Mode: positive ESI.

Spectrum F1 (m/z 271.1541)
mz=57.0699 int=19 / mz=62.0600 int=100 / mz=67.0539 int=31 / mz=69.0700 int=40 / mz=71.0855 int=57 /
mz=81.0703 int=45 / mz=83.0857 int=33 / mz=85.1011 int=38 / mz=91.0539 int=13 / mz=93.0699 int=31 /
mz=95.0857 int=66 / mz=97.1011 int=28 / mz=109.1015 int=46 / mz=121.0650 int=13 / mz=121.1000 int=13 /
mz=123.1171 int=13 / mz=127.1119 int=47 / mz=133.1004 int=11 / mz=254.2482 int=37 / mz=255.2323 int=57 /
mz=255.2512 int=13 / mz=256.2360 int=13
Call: Losses from the precursor: C6H10O5 to 109.1015. By mass alone: 127.1119 C8H15O+, 123.1171 C9H15+, 121.0650 C8H9O+, 109.1015 C8H13+, 97.1011 C7H13+, 95.0857 C7H11+, 93.0699 C7H9+, 91.0539 C7H7+, 85.1011 C6H13+, 83.0857 C6H11+, 81.0703 C6H9+, 71.0855 C5H11+, 69.0700 C5H9+, 67.0539 C5H7+, 62.0600 C2H8NO+, 57.0699 C4H9+. Eluted at 24.2 min.

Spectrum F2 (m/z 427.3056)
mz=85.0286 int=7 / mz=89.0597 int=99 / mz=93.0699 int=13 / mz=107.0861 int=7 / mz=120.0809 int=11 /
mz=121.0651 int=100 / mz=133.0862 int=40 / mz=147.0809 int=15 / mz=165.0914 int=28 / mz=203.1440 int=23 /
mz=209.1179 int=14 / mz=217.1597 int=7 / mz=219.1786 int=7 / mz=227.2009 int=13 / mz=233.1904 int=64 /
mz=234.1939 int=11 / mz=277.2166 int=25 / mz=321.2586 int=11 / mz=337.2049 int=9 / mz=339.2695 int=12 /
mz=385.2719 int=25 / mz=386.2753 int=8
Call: Formula candidates: C24H43O6+ (78% of fragment height). If right, neutral C24H42O6, [M+H]+. If C24H43O6+: fragments: 277.2166 C18H29O2+, 233.1904 C16H25O+, 227.2009 C14H27O2+, 217.1597 C15H21O+, 209.1179 C12H17O3+, 203.1440 C14H19O+, 165.0914 C10H13O2+, 147.0809 C10H11O+, 121.0651 C8H9O+, 107.0861 C8H11+, 93.0699 C7H9+, 85.0286 C4H5O2+. Eluted at 24.1 min.

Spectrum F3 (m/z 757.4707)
mz=89.0600 int=1 C4H9O2+ / mz=228.9695 int=2 / mz=246.9801 int=1 / mz=255.2333 int=1 C16H31O2+ / mz=331.1890 int=1 C18H28NaO4+ /
mz=457.3296 int=1 C27H46NaO4+ / mz=757.4724 int=100 C38H70NaO13+ precursor
Call: C38H70NaO13+; most likely C38H70O13 as [M+Na]+. No structure assigned. Another ion of the same compound would help confirm this. Confidence 0.86. Eluted at 23.1 min.

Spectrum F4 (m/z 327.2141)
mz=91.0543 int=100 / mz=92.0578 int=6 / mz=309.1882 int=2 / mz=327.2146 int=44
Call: By mass alone: 91.0543 C7H7+. Possible markers: 91.0543 (benzyl or tropylium). Formula candidates: C16H32NaO5+ (68% of fragment height). Eluted at 24.2 min.

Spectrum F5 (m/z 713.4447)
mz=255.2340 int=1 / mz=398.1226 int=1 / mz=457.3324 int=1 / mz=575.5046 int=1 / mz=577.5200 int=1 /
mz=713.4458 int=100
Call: Tentative composition C36H66NaO12+. Another ion of the same compound would help confirm this. Eluted at 23.2 min.

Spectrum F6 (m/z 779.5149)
mz=87.0444 int=31 C4H7O2+ / mz=89.0598 int=91 C4H9O2+ / mz=121.0649 int=8 C8H9O+ / mz=131.0709 int=12 C6H11O3+ / mz=133.0861 int=72 C6H13O3+ /
mz=177.1124 int=14 C8H17O4+ / mz=191.1078 int=7 C12H15O2+ / mz=209.1181 int=8 C12H17O3+ / mz=211.1332 int=7 C12H19O3+ / mz=221.1389 int=8 C10H21O5+ /
mz=233.1903 int=56 C16H25O+ / mz=234.1938 int=10 / mz=255.2323 int=7 C16H31O2+ / mz=259.2062 int=13 C18H27O+ / mz=277.2169 int=100 C18H29O2+ /
mz=278.2204 int=21 / mz=321.2431 int=11 C20H33O3+ / mz=331.1883 int=11 / mz=347.2201 int=7 / mz=381.3161 int=16 C27H41O+ /
mz=399.3259 int=11 C27H43O2+ / mz=457.3296 int=8
Call: C40H75O14+; most likely C40H74O14 as [M+H]+. No structure assigned. Confidence 0.85. Eluted at 23.1 min.
Chance of each structure for C40H74O14 [M+H]+: Triton X-100.13, CC(C)(C)CC(C)(C)c1ccc(OCCOCCOCCOCCOCCOCCOCCOCCOCCOCCOCCOCCOCCO)cc1 (53%) | CCCCCCCCc1ccc(OCCOCCOCCOCCOCCOCCOCCOCCOCCOCCOCCOCCOCCO)cc1 (5%) | not listed (42%)

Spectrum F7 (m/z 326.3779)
mz=130.0864 int=1 / mz=184.2063 int=1 C12H26N+ / mz=186.2219 int=13 C12H28N+ / mz=187.2254 int=2 / mz=195.0808 int=1 /
mz=223.0757 int=2 / mz=251.0706 int=1 / mz=326.3784 int=100 C22H48N+ precursor
Call: The ion is C22H48N+. Likely class: Organonitrogen compounds. A better scan would help confirm this. Confidence 0.98. Eluted at 23.6 min.

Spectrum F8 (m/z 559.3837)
mz=57.0698 int=4 C4H9+ / mz=87.0442 int=12 C4H7O2+ / mz=89.0598 int=100 C4H9O2+ / mz=90.0633 int=5 / mz=93.0700 int=2 /
mz=121.0651 int=30 C8H9O+ / mz=131.0705 int=2 / mz=133.0862 int=51 C6H13O3+ / mz=134.0899 int=3 / mz=147.0807 int=13 C10H11O+ /
mz=149.0962 int=4 / mz=165.0914 int=17 C10H13O2+ / mz=166.0940 int=2 / mz=177.1125 int=6 C8H17O4+ / mz=191.1073 int=4 C12H15O2+ /
mz=209.1177 int=7 C12H17O3+ / mz=233.1907 int=73 C16H25O+ / mz=234.1942 int=13 / mz=259.2065 int=3 / mz=277.2168 int=71 C18H29O2+ /
mz=278.2200 int=15 / mz=557.4583 int=6
Call: [M+H]+ of C30H54O9; best candidate, uncertain: Anapoe-X-114, CC(C)(C)CC(C)(C)c1ccc(OCCOCCOCCOCCOCCOCCOCCOCCO)cc1. Likely class: Benzene and substituted derivatives. Confidence 0.68. Eluted at 23.7 min.
Chance of each structure for C30H54O9 [M+H]+: Anapoe-X-114, CC(C)(C)CC(C)(C)c1ccc(OCCOCCOCCOCCOCCOCCOCCOCCO)cc1 (68%) | not listed (32%)

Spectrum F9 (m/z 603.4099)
mz=57.0700 int=4 / mz=87.0442 int=17 C4H7O2+ / mz=89.0598 int=100 C4H9O2+ / mz=90.0632 int=5 / mz=121.0650 int=20 C8H9O+ /
mz=131.0702 int=4 / mz=133.0862 int=59 C6H13O3+ / mz=134.0898 int=3 / mz=147.0807 int=9 C10H11O+ / mz=149.0960 int=5 C10H13O+ /
mz=165.0914 int=14 C10H13O2+ / mz=177.1125 int=10 C8H17O4+ / mz=191.1070 int=4 C12H15O2+ / mz=209.1181 int=7 C12H17O3+ / mz=233.1906 int=69 C16H25O+ /
mz=234.1940 int=12 / mz=259.2058 int=6 C18H27O+ / mz=275.2379 int=4 / mz=277.2167 int=83 C18H29O2+ / mz=278.2201 int=17 /
mz=327.1850 int=4 / mz=335.2209 int=5
Call: [M+H]+ of C32H58O10; best candidate, uncertain: Igepal CA, CC(C)(C)CC(C)(C)c1ccc(OCCOCCOCCOCCOCCOCCOCCOCCOCCO)cc1. Likely class: Benzene and substituted derivatives. Confidence 0.55. Eluted at 23.6 min.
Chance of each structure for C32H58O10 [M+H]+: Igepal CA, CC(C)(C)CC(C)(C)c1ccc(OCCOCCOCCOCCOCCOCCOCCOCCOCCO)cc1 (55%) | not listed (45%)

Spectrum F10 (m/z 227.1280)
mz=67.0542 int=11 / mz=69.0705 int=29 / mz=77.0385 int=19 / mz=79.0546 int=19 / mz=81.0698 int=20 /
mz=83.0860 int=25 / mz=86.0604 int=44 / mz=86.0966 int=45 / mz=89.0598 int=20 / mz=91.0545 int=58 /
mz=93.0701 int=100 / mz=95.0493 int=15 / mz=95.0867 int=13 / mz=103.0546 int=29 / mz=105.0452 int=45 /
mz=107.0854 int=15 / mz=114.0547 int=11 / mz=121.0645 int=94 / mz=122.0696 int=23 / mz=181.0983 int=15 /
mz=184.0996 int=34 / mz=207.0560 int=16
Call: Losses from the precursor: C5H8O4 to 95.0867, C6H10O4 to 81.0698. By mass alone: 107.0854 C8H11+, 105.0452 C6H5N2+, 95.0493 C6H7O+, 93.0701 C7H9+, 91.0545 C7H7+, 89.0598 C4H9O2+, 86.0966 C5H12N+, 83.0860 C6H11+, 81.0698 C6H9+, 79.0546 C6H7+, 77.0385 C6H5+, 69.0705 C5H9+, 67.0542 C5H7+. Possible markers: 91.0545 (benzyl or tropylium), 89.0598 (polyethylene glycol unit), 86.0966 (leucine or isoleucine immonium). Eluted at 24.3 min.

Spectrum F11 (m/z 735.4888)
mz=87.0442 int=26 C4H7O2+ / mz=89.0598 int=100 C4H9O2+ / mz=90.0634 int=5 / mz=121.0650 int=7 C8H9O+ / mz=131.0704 int=8 C6H11O3+ /
mz=133.0862 int=66 C6H13O3+ / mz=147.0806 int=6 C10H11O+ / mz=165.0912 int=9 C10H13O2+ / mz=177.1125 int=15 C8H17O4+ / mz=191.1076 int=7 C12H15O2+ /
mz=209.1176 int=8 C12H17O3+ / mz=233.1905 int=57 C16H25O+ / mz=234.1941 int=11 / mz=235.1328 int=5 C14H19O3+ / mz=255.2319 int=5 C16H31O2+ /
mz=259.2060 int=10 C18H27O+ / mz=275.2373 int=6 C19H31O+ / mz=277.2169 int=94 C18H29O2+ / mz=278.2200 int=18 / mz=303.2319 int=6 C20H31O2+ /
mz=321.2433 int=9 C20H33O3+ / mz=411.3267 int=13
Call: Tentatively CCCCCCCCc1ccc(OCCOCCOCCOCCOCCOCCOCCOCCOCCOCCOCCOCCO)cc1 or a related isomer (C38H70O13, [M+H]+). Confidence 0.51. Eluted at 23.2 min.
Chance of each structure for C38H70O13 [M+H]+: CC(C)(C)CC(C)(C)c1ccc(OCCOCCOCCOCCOCCOCCOCCOCCOCCOCCOCCOCCO)cc1 (30%) | CCCCCCCCc1ccc(OCCOCCOCCOCCOCCOCCOCCOCCOCCOCCOCCOCCO)cc1 (16%) | not listed (54%)

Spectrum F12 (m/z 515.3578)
mz=57.0700 int=3 / mz=87.0442 int=9 C4H7O2+ / mz=89.0598 int=100 / mz=90.0634 int=5 / mz=93.0703 int=3 /
mz=104.1071 int=3 / mz=121.0649 int=36 C8H9O+ / mz=122.0686 int=3 / mz=133.0862 int=39 / mz=134.0895 int=3 /
mz=147.0805 int=11 C10H11O+ / mz=149.0970 int=3 / mz=165.0918 int=16 C10H13O2+ / mz=177.1124 int=4 / mz=177.1276 int=3 /
mz=184.0738 int=6 / mz=209.1178 int=8 C12H17O3+ / mz=233.1905 int=77 C16H25O+ / mz=234.1941 int=16 / mz=259.2063 int=2 /
mz=277.2169 int=54 C18H29O2+ / mz=278.2197 int=11
Call: [M+H]+ of C28H50O8; best candidate, uncertain: CC(C)(C)CC(C)(C)c1ccc(OCCOCCOCCOCCOCCOCCOCCO)cc1. Confidence 0.70. Eluted at 23.8 min.
Chance of each structure for C28H50O8 [M+H]+: CC(C)(C)CC(C)(C)c1ccc(OCCOCCOCCOCCOCCOCCOCCO)cc1 (70%) | not listed (30%)

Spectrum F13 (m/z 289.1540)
mz=69.0696 int=26 C5H9+ / mz=70.0652 int=26 C4H8N+ / mz=81.0697 int=28 C6H9+ / mz=88.0757 int=100 C4H10NO+ / mz=91.0540 int=43 C7H7+ /
mz=93.0700 int=24 C7H9+ / mz=95.0855 int=50 C7H11+ / mz=106.0869 int=51 C4H12NO2+ / mz=119.0850 int=30 C9H11+ / mz=177.0911 int=19 C11H13O2+ /
mz=189.1637 int=24 C14H21+ / mz=213.1284 int=29 C15H17O+ / mz=227.1431 int=20 / mz=227.2013 int=97 / mz=228.2055 int=30 /
mz=233.0919 int=37 C12H13N2O3+ / mz=247.0258 int=20 / mz=249.1861 int=47 / mz=258.1287 int=21 / mz=286.1806 int=18 /
mz=287.1843 int=36 / mz=289.1557 int=33 C16H21N2O3+ precursor
Call: Tentative composition C16H21N2O3+. A better scan would help confirm this. Confidence 0.69. Eluted at 23.3 min.

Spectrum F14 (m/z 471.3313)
mz=57.0699 int=5 C4H9+ / mz=87.0437 int=7 C4H7O2+ / mz=89.0598 int=100 / mz=90.0634 int=4 / mz=93.0699 int=5 C7H9+ /
mz=107.0857 int=3 / mz=119.0491 int=3 / mz=121.0650 int=52 C8H9O+ / mz=122.0683 int=5 / mz=133.0861 int=33 /
mz=135.0806 int=2 / mz=147.0805 int=11 C10H11O+ / mz=149.0962 int=3 / mz=165.0916 int=23 C10H13O2+ / mz=177.1125 int=3 /
mz=209.1177 int=8 C12H17O3+ / mz=233.1905 int=72 C16H25O+ / mz=234.1939 int=11 / mz=277.2168 int=40 C18H29O2+ / mz=278.2206 int=9 /
mz=409.3109 int=5 / mz=427.3221 int=3
Call: [M+H]+ of C26H46O7; best candidate, uncertain: CC(C)(C)CC(C)(C)c1ccc(OCCOCCOCCOCCOCCOCCO)cc1. Confidence 0.56. Eluted at 24.0 min.
Chance of each structure for C26H46O7 [M+H]+: CC(C)(C)CC(C)(C)c1ccc(OCCOCCOCCOCCOCCOCCO)cc1 (56%) | CCCCCCCCc1ccc(OCCOCCOCCOCCOCCOCCO)cc1 (9%) | not listed (35%)

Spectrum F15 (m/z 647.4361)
mz=87.0441 int=21 C4H7O2+ / mz=89.0598 int=100 C4H9O2+ / mz=121.0651 int=17 C8H9O+ / mz=131.0705 int=6 C6H11O3+ / mz=133.0862 int=60 C6H13O3+ /
mz=147.0811 int=8 C10H11O+ / mz=165.0915 int=13 C10H13O2+ / mz=177.1126 int=12 C8H17O4+ / mz=209.1181 int=7 C12H17O3+ / mz=233.1907 int=60 C16H25O+ /
mz=234.1941 int=10 / mz=259.2064 int=7 C18H27O+ / mz=275.2373 int=5 C19H31O+ / mz=277.2167 int=83 C18H29O2+ / mz=278.2200 int=18 /
mz=319.2253 int=6 / mz=333.1524 int=6 / mz=335.2209 int=6 C20H31O4+ / mz=349.2355 int=8 / mz=367.2336 int=6 C17H35O8+ /
mz=405.2117 int=7 C19H33O9+ / mz=431.2271 int=19 C21H35O9+
Call: C34H63O11+; most likely C34H62O11 as [M+H]+. No structure assigned. Confidence 0.88. Eluted at 23.4 min.
Chance of each structure for C34H62O11 [M+H]+: Oxtoxynol-10, CC(C)(C)CC(C)(C)c1ccc(OCCOCCOCCOCCOCCOCCOCCOCCOCCOCCO)cc1 (46%) | not listed (54%)

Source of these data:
Mass spectrometer: maXis
Preparation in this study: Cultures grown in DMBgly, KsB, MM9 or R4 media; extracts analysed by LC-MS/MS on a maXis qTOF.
Run type: medium control
Medium: KsB
Title: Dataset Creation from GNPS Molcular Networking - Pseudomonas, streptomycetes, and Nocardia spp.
